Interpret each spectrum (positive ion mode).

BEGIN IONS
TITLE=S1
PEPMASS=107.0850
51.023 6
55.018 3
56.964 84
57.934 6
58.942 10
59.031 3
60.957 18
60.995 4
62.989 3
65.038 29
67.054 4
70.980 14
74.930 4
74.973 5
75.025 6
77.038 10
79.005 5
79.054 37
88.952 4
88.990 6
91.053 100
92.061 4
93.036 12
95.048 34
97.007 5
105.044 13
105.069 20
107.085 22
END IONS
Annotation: Composition C8H11+; not identified further. May be an in-source fragment. tR 11.7 min.

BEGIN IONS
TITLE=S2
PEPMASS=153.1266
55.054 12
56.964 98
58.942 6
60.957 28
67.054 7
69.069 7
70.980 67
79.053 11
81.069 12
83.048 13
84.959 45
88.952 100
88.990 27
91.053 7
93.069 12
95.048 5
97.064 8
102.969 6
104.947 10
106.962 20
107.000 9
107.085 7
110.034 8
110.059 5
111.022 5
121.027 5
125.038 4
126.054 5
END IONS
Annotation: Ion C10H17O+, likely [M+H]+ of C10H16O; structure open. Much of the strong signal is not assigned to this ion. tR 11.6 min.

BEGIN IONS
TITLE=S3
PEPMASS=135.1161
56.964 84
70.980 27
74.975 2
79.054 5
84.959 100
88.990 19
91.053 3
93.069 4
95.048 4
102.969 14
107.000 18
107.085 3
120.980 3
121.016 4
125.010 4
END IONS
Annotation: Tentative composition C10H15+. This ion alone may not settle the call. Much of the strong signal is not assigned to this ion. tR 11.7 min.

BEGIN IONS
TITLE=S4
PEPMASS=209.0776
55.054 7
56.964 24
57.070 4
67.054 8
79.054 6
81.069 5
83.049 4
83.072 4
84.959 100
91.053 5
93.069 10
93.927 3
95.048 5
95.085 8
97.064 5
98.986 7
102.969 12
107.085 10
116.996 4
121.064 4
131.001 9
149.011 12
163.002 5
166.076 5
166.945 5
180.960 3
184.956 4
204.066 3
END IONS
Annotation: Small ions: 107.085 C8H11+, 97.064 C6H9O+, 95.085 C7H11+, 93.069 C7H9+, 81.069 C6H9+, 79.054 C6H7+, 67.054 C5H7+, 55.054 C4H7+. tR 11.7 min.

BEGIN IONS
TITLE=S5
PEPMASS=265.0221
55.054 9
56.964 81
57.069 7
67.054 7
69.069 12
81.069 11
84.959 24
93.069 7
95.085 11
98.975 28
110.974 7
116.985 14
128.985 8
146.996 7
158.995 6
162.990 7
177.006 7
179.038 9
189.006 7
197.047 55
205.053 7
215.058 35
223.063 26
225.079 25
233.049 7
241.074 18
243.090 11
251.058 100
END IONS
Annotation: Neutral losses: C6H12O6 to 84.959. Small ions: 57.069 C4H9+, 55.054 C4H7+. tR 11.7 min.

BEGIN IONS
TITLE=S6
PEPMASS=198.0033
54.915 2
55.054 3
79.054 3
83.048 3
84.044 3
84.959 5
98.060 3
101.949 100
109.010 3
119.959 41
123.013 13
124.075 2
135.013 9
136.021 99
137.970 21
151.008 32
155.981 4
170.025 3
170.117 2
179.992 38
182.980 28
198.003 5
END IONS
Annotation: Ion C8H8NOS2+, likely [M+H]+ of C8H7NOS2; structure open. Class: Benzothiazoles. Estimated probability 0.92. tR 11.7 min.
Candidates for C8H7NOS2 [M+H]+, with the chance of each: 0.21 2-methylsulfinyl-1,3-benzothiazole, CS(=O)c1nc2ccccc2s1 (in silico); 0.79 other
Annotated peaks: 198.003 = C8H8NOS2+ (precursor); 182.980 = C7H5NOS2+•; 179.992 = C8H6NS2+ (H2O lost); 151.008 = C7H5NOS+•; 136.021 = C7H6NS+ (CH2OS lost); 123.013 = C6H5NS+•

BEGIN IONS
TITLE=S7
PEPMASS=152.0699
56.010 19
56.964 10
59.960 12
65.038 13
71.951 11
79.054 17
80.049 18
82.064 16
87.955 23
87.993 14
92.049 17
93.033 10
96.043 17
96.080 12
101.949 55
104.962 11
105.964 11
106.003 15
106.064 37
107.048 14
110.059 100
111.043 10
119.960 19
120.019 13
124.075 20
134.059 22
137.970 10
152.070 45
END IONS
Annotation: Ion C8H10NO2+, likely [M+H]+ of C8H9NO2; structure open. Estimated probability 0.71. tR 11.7 min.
Candidates for C8H9NO2 [M+H]+, with the chance of each: 0.35 Acetaminophen, CC(=O)Nc1ccc(O)cc1; 0.65 other
Annotated peaks: 152.070 = C8H10NO2+ (precursor); 134.059 = C8H8NO+ (H2O lost); 124.075 = C7H10NO+ (CO lost); 120.019 = C7H4O2+•; 111.043 = C6H7O2+ (C2H3N lost); 110.059 = C6H8NO+ (C2H2O lost); 107.048 = C7H7O+ (CH3NO lost); 106.064 = C7H8N+ (CH2O2 lost); 96.080 = C6H10N+ (C2O2 lost); 96.043 = C5H6NO+ (C3H4O lost); 93.033 = C6H5O+ (C2H5NO lost); 92.049 = C6H6N+ (C2H4O2 lost); 82.064 = C5H8N+ (C3H2O2 lost); 80.049 = C5H6N+ (C3H4O2 lost); 79.054 = C6H7+ (C2H3NO2 lost); 65.038 = C5H5+ (C3H5NO2 lost)

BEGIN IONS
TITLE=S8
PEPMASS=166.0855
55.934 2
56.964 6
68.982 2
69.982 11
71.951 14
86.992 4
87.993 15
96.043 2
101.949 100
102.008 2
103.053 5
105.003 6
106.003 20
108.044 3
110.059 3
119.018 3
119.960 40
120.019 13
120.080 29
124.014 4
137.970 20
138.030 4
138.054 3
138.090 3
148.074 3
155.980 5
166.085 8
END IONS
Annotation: Composition C9H12NO2+; not identified further. Much of the strong signal is not assigned to this ion. tR 11.7 min.

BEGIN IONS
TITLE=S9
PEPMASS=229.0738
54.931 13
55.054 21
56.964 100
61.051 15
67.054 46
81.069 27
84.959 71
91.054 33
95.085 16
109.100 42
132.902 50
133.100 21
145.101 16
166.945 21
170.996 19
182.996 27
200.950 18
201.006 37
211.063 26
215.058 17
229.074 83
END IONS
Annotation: Neutral losses: H2O to 211.063. Small ions: 109.100 C8H13+, 95.085 C7H11+, 91.054 C7H7+, 81.069 C6H9+, 67.054 C5H7+, 55.054 C4H7+. Commonly read as 91.054 (benzyl or tropylium), though other structures fit. tR 11.6 min.

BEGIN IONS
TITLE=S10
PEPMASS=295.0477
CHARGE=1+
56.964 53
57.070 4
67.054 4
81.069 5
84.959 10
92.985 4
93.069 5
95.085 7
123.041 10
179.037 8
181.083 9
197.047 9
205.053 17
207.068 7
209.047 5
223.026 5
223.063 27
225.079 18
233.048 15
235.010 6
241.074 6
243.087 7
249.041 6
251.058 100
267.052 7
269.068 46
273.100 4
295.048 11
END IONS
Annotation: Neutral losses: CO2 to 251.058. Small ions: 95.085 C7H11+. tR 11.7 min.

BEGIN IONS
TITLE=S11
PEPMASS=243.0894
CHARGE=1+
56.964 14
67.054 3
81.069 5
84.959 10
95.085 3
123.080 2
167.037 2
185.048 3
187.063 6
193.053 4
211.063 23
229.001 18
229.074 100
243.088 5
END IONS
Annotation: Reads as calcium adduct ion (CaC10H19O4+). Estimated probability 0.64. tR 11.6 min.

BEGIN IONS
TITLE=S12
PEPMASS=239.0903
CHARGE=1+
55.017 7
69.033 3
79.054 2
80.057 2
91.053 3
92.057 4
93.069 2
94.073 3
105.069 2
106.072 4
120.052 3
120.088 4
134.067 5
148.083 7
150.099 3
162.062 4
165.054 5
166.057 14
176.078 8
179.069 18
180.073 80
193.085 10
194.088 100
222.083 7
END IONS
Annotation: Composition C12H15O5+; not identified further. This scan alone may not settle the call. Much of the strong signal is not assigned to this ion. tR 11.7 min.

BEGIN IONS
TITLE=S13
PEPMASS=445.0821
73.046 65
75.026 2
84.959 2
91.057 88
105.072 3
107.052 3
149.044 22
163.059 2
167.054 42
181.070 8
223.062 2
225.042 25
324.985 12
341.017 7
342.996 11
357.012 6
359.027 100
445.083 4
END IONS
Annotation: Reads as siloxane background ion. Estimated probability 0.95. tR 11.6 min.

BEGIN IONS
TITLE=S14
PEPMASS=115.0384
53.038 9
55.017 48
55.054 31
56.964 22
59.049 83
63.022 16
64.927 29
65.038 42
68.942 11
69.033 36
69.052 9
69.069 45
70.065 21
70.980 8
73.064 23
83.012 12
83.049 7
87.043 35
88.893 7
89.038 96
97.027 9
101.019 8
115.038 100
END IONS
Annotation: Neutral losses: CO to 87.043, CH4O to 83.012, CH2O2 to 69.033, C2H4O2 to 55.017. Small ions: 97.027 C5H5O2+, 87.043 C4H7O2+, 83.049 C5H7O+, 83.012 C4H3O2+, 69.033 C4H5O+, 65.038 C5H5+, 63.022 C5H3+, 59.049 C3H7O+, 55.054 C4H7+, 55.017 C3H3O+, 53.038 C4H5+. tR 11.7 min.

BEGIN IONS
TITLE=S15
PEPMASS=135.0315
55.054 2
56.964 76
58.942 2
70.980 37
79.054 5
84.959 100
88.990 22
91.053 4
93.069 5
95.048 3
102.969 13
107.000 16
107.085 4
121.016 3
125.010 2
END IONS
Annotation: Neutral losses: C2H4 to 107.000, C2H6O to 88.990. tR 11.7 min.

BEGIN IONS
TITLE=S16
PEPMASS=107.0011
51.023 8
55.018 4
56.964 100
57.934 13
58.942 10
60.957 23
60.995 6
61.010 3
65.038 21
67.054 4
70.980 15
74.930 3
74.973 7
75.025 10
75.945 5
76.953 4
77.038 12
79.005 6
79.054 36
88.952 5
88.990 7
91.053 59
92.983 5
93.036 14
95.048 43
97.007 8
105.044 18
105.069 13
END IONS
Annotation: Neutral losses: 2 H2O to 70.980. tR 11.7 min.

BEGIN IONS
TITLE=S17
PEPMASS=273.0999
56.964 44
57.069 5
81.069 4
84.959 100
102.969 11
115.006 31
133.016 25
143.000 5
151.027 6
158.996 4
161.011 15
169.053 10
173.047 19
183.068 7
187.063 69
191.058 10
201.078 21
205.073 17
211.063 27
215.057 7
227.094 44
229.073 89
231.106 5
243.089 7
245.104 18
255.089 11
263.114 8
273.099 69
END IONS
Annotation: Reads as calcium adduct ion (CaC11H21O5+). Estimated probability 0.88. tR 11.7 min.

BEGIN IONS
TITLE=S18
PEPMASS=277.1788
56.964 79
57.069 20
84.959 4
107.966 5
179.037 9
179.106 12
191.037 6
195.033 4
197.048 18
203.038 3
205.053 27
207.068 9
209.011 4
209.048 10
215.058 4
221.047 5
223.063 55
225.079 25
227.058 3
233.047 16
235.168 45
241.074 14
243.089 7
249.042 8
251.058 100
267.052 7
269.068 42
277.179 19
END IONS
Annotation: Composition C17H25O3+; not identified further. This scan alone may not settle the call. Much of the strong signal is not assigned to this ion. tR 11.7 min.

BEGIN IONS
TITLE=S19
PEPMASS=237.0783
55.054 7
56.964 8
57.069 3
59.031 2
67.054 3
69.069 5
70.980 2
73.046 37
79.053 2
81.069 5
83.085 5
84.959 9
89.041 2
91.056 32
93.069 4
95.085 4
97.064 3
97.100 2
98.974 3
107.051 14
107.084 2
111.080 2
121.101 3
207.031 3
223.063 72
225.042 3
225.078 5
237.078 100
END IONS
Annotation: Reads as siloxane background ion. Estimated probability 0.95. tR 11.7 min.

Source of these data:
Species: Homo sapiens
Mass spectrometer: Orbitrap Fusion Lumos
Extract: cold ethanol protein precipitation
Method: C18 HSS T3, positive mode
Material: plasma (NIST RM 8231 suite)
Group: suite 2 material A
Project: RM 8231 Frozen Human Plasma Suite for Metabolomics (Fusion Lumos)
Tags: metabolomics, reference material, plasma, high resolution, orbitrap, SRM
